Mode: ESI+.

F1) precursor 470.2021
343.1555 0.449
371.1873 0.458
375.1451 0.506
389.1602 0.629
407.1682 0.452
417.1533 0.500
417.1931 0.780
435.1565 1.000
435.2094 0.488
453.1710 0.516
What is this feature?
Likely formula C22H28O10 ([M+NH4]+, ion C22H32NO10+). tR 376 s.

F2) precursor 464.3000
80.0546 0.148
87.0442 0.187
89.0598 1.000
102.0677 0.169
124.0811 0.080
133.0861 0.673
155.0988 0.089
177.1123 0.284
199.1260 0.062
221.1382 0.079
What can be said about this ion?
Low-mass fragments fit 133.0861 C6H13O3+, 89.0598 C4H9O2+, 87.0442 C4H7O2+. Often a marker: 133.0861 (polyethylene glycol unit), 89.0598 (polyethylene glycol unit); isomers are possible. Tentative formulas, best first: C26H42NO6+ (67% of fragment height). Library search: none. tR 368 s.

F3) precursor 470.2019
357.1335 0.374 C20H21O6+
371.1487 0.404 C21H23O6+ (loss of CH9NO4)
375.1444 0.367 C20H23O7+ (loss of C2H9NO3)
389.1599 0.573 C21H25O7+ (loss of CH7NO3)
407.1736 0.375
417.1540 0.667 C22H25O8+ (loss of 2 H2O + NH3)
417.1945 0.333
421.1491 0.320 C21H25O9+ (loss of CH7NO)
435.1627 1.000
453.1743 0.486 C22H29O10+ (loss of NH3)
What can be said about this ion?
Likely formula C22H28O10 ([M+NH4]+, ion C22H32NO10+). tR 338 s.

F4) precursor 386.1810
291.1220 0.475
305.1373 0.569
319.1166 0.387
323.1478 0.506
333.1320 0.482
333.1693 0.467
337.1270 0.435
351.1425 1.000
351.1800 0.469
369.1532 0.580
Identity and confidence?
The ion is C18H28NO8+. tR 369 s.

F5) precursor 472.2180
313.1436 0.436 C19H21O4+
331.1548 0.405 C19H23O5+
359.1495 0.586 C20H23O6+
373.1648 0.511 C21H25O6+ (loss of CH9NO4)
377.1605 0.540 C20H25O7+ (loss of C2H9NO3)
391.1758 0.692 C21H27O7+ (loss of CH7NO3)
405.1559 0.525 C21H25O8+ (loss of CH9NO2)
419.1674 0.805
423.1687 0.401
437.1828 1.000
Identity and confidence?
Likely formula C22H30O10 ([M+NH4]+, ion C22H34NO10+). tR 370 s.

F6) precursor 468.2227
327.1594 0.386 C20H23O4+
355.1546 0.434 C21H23O5+
369.1700 0.540 C22H25O5+ (loss of CH9NO4)
387.1429 0.515 C21H23O7+ (loss of C2H11NO2)
387.1812 0.680 C22H27O6+ (loss of CH7NO3)
415.1769 0.901 C23H27O7+ (loss of 2 H2O + NH3)
433.1432 0.430
433.1912 1.000
451.1550 0.366
451.2080 0.501
Which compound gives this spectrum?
The ion is C23H34NO9+. tR 363 s.

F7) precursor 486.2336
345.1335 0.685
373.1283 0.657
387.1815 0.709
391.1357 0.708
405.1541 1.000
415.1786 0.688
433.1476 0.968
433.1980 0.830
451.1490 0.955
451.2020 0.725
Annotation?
Likely formula C23H32O10 ([M+NH4]+, ion C23H36NO10+). tR 334 s.

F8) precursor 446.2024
305.1389 0.529 C17H21O5+
333.1335 0.590 C18H21O6+
347.1496 0.610 C19H23O6+ (loss of CH9NO4)
351.1444 0.615 C18H23O7+ (loss of C2H9NO3)
361.1282 0.520 C19H21O7+ (loss of CH11NO3)
365.1599 0.730 C19H25O7+ (loss of CH7NO3)
379.1389 0.671 C19H23O8+ (loss of CH9NO2)
393.1547 0.911 C20H25O8+ (loss of 2 H2O + NH3)
397.1510 0.493 C19H25O9+ (loss of CH7NO)
411.1666 1.000 C20H27O9+ (loss of H2O + NH3)
What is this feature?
Likely formula C20H28O10 ([M+NH4]+, ion C20H32NO10+). tR 346 s.

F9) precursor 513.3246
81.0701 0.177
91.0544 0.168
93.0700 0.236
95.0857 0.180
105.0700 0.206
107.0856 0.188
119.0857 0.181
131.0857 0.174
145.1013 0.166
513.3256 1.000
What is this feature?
Tentative formulas, best first: C28H49O6S+ (100% of fragment height). Top candidate: [M+H]+ of C28H48O6S. Under C28H49O6S+: fragment formulas: 145.1013 C11H13+, 131.0857 C10H11+, 119.0857 C9H11+, 107.0856 C8H11+, 105.0700 C8H9+, 95.0857 C7H11+, 93.0700 C7H9+, 91.0544 C7H7+, 81.0701 C6H9+. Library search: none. tR 362 s.

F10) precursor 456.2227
329.1389 0.429 C19H21O5+
357.1710 0.535 C21H25O5+ (loss of CH9NO4)
361.1285 0.460 C19H21O7+ (loss of C3H13NO2)
375.1442 0.618 C20H23O7+ (loss of C2H11NO2)
393.1519 0.454
403.1366 0.491
403.1767 0.821 C22H27O7+ (loss of 2 H2O + NH3)
421.1493 1.000
421.1902 0.634
439.1509 0.446
Best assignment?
Likely formula C22H30O9 ([M+NH4]+, ion C22H34NO9+). tR 342 s.

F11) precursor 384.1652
285.1489 0.349
303.1230 0.374 C17H19O5+ (loss of CH7NO3)
303.1594 0.582
321.1335 0.423 C17H21O6+ (loss of CH5NO2)
321.1700 0.350
331.1544 0.721
349.1278 0.645 C18H21O7+ (loss of H2O + NH3)
349.1652 1.000
367.1383 0.517 C18H23O8+ (loss of NH3)
367.1764 0.546
Identity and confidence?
Likely formula C18H22O8 ([M+NH4]+, ion C18H26NO8+). tR 356 s.

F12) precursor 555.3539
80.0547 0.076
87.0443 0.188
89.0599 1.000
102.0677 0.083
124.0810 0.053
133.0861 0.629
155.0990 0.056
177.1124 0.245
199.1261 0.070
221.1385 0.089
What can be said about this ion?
Low-mass fragments fit 133.0861 C6H13O3+, 89.0599 C4H9O2+, 87.0443 C4H7O2+. Often a marker: 133.0861 (polyethylene glycol unit), 89.0599 (polyethylene glycol unit); isomers are possible. Tentative formulas, best first: C30H51O9+ (78% of fragment height). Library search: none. tR 346 s.

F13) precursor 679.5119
100.1122 0.287 C6H14N+
182.1541 0.084 C11H20NO+
209.1651 0.316 C12H21N2O+
210.1491 0.349 C12H20NO2+
226.1917 0.057 C12H24N3O+
326.2805 0.074 C18H36N3O2+
336.2285 0.081 C18H30N3O3+
452.3597 0.054 C24H46N5O3+
661.5021 0.156 C36H65N6O5+ (loss of H2O)
679.5123 1.000 C36H67N6O6+ precursor
Which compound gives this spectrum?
[M+H]+ of C36H66N6O6; a weak lead is O=C1CCCCC(=O)NCCCCCCNC(=O)CCCCC(=O)NCCCCCCNC(=O)CCCCC(=O)NCCCCCCN1 or something close to it. Likely class: Lactams. tR 327 s.
Structure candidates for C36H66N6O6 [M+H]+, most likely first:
  O=C1CCCCC(=O)NCCCCCCNC(=O)CCCCC(=O)NCCCCCCNC(=O)CCCCC(=O)NCCCCCCN1 0.35
  none of these 0.65

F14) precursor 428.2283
287.1280 0.390
333.1335 0.539 C18H21O6+ (loss of C3H13NO2)
347.1490 0.650 C19H23O6+ (loss of C2H11NO2)
365.1597 0.488 C19H25O7+ (loss of C2H9NO)
375.1433 0.563
375.1815 0.515 C21H27O6+ (loss of 2 H2O + NH3)
379.1390 0.404
393.1540 1.000
393.1930 0.454
411.1630 0.517
Annotation?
Likely formula C21H30O8 ([M+NH4]+, ion C21H34NO8+). tR 359 s.

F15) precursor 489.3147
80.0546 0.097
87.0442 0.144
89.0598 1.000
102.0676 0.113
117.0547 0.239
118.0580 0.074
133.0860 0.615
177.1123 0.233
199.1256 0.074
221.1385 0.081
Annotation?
Low-mass fragments fit 133.0860 C6H13O3+, 117.0547 C5H9O3+, 89.0598 C4H9O2+, 87.0442 C4H7O2+. Often a marker: 133.0860 (polyethylene glycol unit), 89.0598 (polyethylene glycol unit); isomers are possible. Formula: undetermined. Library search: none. tR 330 s.

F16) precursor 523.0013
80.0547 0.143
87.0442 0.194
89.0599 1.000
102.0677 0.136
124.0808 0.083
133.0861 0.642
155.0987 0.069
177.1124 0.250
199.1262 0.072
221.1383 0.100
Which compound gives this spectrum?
Low-mass fragments fit 133.0861 C6H13O3+, 89.0599 C4H9O2+, 87.0442 C4H7O2+. Often a marker: 133.0861 (polyethylene glycol unit), 89.0599 (polyethylene glycol unit); isomers are possible. Formula: undetermined. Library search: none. tR 380 s.

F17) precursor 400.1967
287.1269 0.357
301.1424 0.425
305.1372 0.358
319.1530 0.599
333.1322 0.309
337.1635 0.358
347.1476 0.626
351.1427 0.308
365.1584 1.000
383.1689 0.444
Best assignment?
Likely formula C19H26O8 ([M+NH4]+, ion C19H30NO8+). tR 361 s.

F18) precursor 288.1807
96.0808 0.299 C6H10N+
114.0915 1.000 C6H12NO+
129.0911 0.218 C7H13O2+
193.0861 0.252 C11H13O3+ (loss of C3H13NO2)
206.1177 0.245 C12H16NO2+ (loss of C2H10O3)
224.1283 0.379 C12H18NO3+ (loss of C2H8O2)
228.1598 0.192 C12H22NO3+ (loss of C2H4O2)
239.0917 0.206
253.1066 0.181
256.1547 0.408 C13H22NO4+ (loss of CH4O)
Identity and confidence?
The ion is C14H26NO5+. A better scan would help confirm this. tR 376 s.

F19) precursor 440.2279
341.1754 0.436 C21H25O4+ (loss of CH9NO4)
345.1337 0.439 C19H21O6+ (loss of C3H13NO2)
359.1491 0.672 C20H23O6+ (loss of C2H11NO2)
359.1865 0.363 C21H27O5+ (loss of CH7NO3)
377.1596 0.526 C20H25O7+ (loss of C2H9NO)
387.1432 0.539
387.1815 0.597 C22H27O6+ (loss of 2 H2O + NH3)
405.1543 1.000
405.1935 0.531
423.1612 0.672
Annotation?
Likely formula C22H30O8 ([M+NH4]+, ion C22H34NO8+). tR 348 s.

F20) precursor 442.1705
329.1389 0.393 C19H21O5+
343.1543 0.560
361.1275 0.448 C19H21O7+ (loss of CH7NO3)
361.1654 0.650
371.1490 0.407
379.1383 0.373 C19H23O8+ (loss of CH5NO2)
389.1599 0.834
407.1321 0.624
407.1707 1.000
425.1917 0.350
Annotation?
Likely formula C20H24O10 ([M+NH4]+, ion C20H28NO10+). tR 326 s.

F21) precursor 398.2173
303.1230 0.403 C17H19O5+ (loss of C3H13NO2)
317.1384 0.568 C18H21O5+ (loss of C2H11NO2)
317.1752 0.466 C19H25O4+ (loss of CH7NO3)
335.1492 0.555 C18H23O6+ (loss of C2H9NO)
345.1327 0.431
345.1703 0.706 C20H25O5+ (loss of 2 H2O + NH3)
349.1280 0.374
363.1432 1.000
363.1812 0.907 C20H27O6+ (loss of H2O + NH3)
381.1542 0.768
Identity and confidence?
Likely formula C20H28O7 ([M+NH4]+, ion C20H32NO7+). tR 370 s.

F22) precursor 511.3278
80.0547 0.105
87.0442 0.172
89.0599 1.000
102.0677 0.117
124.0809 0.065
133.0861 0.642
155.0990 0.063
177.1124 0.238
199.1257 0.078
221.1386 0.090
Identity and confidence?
Low-mass fragments fit 133.0861 C6H13O3+, 89.0599 C4H9O2+, 87.0442 C4H7O2+. Often a marker: 133.0861 (polyethylene glycol unit), 89.0599 (polyethylene glycol unit); isomers are possible. Tentative formulas, best first: C28H47O8+ (74% of fragment height). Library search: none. tR 335 s.

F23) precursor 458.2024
299.1281 0.354 C18H19O4+
317.1389 0.352 C18H21O5+
345.1337 0.449 C19H21O6+
359.1493 0.451 C20H23O6+ (loss of CH9NO4)
363.1444 0.437 C19H23O7+ (loss of C2H9NO3)
377.1600 0.616 C20H25O7+ (loss of CH7NO3)
391.1382 0.452 C20H23O8+ (loss of CH9NO2)
395.1711 0.344 C20H27O8+ (loss of CH5NO2)
405.1541 0.709 C21H25O8+ (loss of 2 H2O + NH3)
423.1637 1.000
Identity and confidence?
Likely formula C21H28O10 ([M+NH4]+, ion C21H32NO10+). tR 345 s.

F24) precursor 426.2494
94.0653 0.129 C6H8N+
96.0808 1.000 C6H10N+
97.0649 0.155 C6H9O+
114.0915 0.165 C6H12NO+
184.0971 0.136 C9H14NO3+
345.1710 0.138 C20H25O5+ (loss of C2H11NO2)
373.1657 0.135
391.1769 0.231
408.2365 0.658
426.2516 0.302 C22H36NO7+ precursor
What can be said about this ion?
Ion formula probably C22H36NO7+. A better scan would help confirm this. tR 370 s.

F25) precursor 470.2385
357.1329 0.438 C20H21O6+
375.1442 0.497 C20H23O7+ (loss of C3H13NO2)
389.1597 0.641 C21H25O7+ (loss of C2H11NO2)
407.1679 0.446
417.1522 0.442
417.1920 0.647 C23H29O7+ (loss of 2 H2O + NH3)
421.1459 0.460
435.1566 1.000
435.2083 0.446
453.1716 0.474
Best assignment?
Likely formula C23H32O9 ([M+NH4]+, ion C23H36NO9+). tR 375 s.

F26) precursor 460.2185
329.1399 0.683
333.1348 0.685
347.1505 0.859
365.1615 0.792
375.1449 0.696 C20H23O7+ (loss of CH11NO3)
379.1777 0.678
393.1563 1.000
407.1697 0.916 C21H27O8+ (loss of 2 H2O + NH3)
411.1692 0.647
425.1849 0.903
What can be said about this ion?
Likely formula C21H30O10 ([M+NH4]+, ion C21H34NO10+). tR 376 s.

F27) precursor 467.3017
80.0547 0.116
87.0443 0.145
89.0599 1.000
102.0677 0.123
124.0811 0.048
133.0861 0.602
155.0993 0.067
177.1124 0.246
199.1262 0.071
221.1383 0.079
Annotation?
Low-mass fragments fit 133.0861 C6H13O3+, 89.0599 C4H9O2+, 87.0443 C4H7O2+. Often a marker: 133.0861 (polyethylene glycol unit), 89.0599 (polyethylene glycol unit); isomers are possible. Tentative formulas, best first: C26H43O7+ (76% of fragment height). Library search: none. tR 327 s.

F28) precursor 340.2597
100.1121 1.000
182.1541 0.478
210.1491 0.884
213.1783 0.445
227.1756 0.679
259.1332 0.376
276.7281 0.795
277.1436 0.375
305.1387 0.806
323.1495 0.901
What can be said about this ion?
Low-mass fragments fit 100.1121 C6H14N+. Formula: undetermined. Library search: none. tR 326 s.

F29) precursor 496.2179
107.0856 0.373 C8H11+
369.1711 0.357 C22H25O5+
383.1476 0.371
397.1607 0.363
415.1743 0.697 C23H27O7+ (loss of CH7NO3)
433.1882 0.404
443.1585 0.469
443.2220 0.496
461.1760 1.000
479.1928 0.514 C24H31O10+ (loss of NH3)
What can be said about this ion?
The ion is C24H34NO10+. tR 364 s.

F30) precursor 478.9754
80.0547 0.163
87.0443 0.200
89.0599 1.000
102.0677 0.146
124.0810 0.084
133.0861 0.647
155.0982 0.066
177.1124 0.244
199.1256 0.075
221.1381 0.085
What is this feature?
Low-mass fragments fit 133.0861 C6H13O3+, 89.0599 C4H9O2+, 87.0443 C4H7O2+. Often a marker: 133.0861 (polyethylene glycol unit), 89.0599 (polyethylene glycol unit); isomers are possible. Formula: undetermined. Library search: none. tR 371 s.

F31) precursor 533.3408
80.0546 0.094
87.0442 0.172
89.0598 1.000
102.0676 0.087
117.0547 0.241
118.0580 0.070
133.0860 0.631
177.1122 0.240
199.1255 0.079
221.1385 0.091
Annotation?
Low-mass fragments fit 133.0860 C6H13O3+, 117.0547 C5H9O3+, 89.0598 C4H9O2+, 87.0442 C4H7O2+. Often a marker: 133.0860 (polyethylene glycol unit), 89.0598 (polyethylene glycol unit); isomers are possible. Formula: undetermined. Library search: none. tR 340 s.

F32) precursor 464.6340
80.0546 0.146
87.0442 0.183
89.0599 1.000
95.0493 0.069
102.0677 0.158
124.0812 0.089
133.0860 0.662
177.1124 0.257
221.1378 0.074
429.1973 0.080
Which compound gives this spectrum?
Low-mass fragments fit 133.0860 C6H13O3+, 95.0493 C6H7O+, 89.0599 C4H9O2+, 87.0442 C4H7O2+. Often a marker: 133.0860 (polyethylene glycol unit), 89.0599 (polyethylene glycol unit); isomers are possible. Formula: undetermined. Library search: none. tR 368 s.

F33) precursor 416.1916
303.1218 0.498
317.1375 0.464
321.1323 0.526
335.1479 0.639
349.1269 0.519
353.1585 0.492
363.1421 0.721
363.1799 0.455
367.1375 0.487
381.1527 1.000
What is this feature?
Likely formula C19H26O9 ([M+NH4]+, ion C19H30NO9+). tR 347 s.

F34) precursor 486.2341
373.1655 0.615 C21H25O6+
387.1812 0.570 C22H27O6+ (loss of CH9NO4)
391.1330 0.533
405.1459 0.555
405.2004 0.580 C18H31NO9+•
415.1744 0.556 C23H27O7+ (loss of H9NO3)
419.1787 0.527 C18H29NO10+•
433.1897 1.000
451.1549 0.628
451.2088 0.778
What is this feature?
The ion is C23H36NO10+. tR 363 s.

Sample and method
Source given for the study: environmental samples
Acquired on: Q Exactive
Study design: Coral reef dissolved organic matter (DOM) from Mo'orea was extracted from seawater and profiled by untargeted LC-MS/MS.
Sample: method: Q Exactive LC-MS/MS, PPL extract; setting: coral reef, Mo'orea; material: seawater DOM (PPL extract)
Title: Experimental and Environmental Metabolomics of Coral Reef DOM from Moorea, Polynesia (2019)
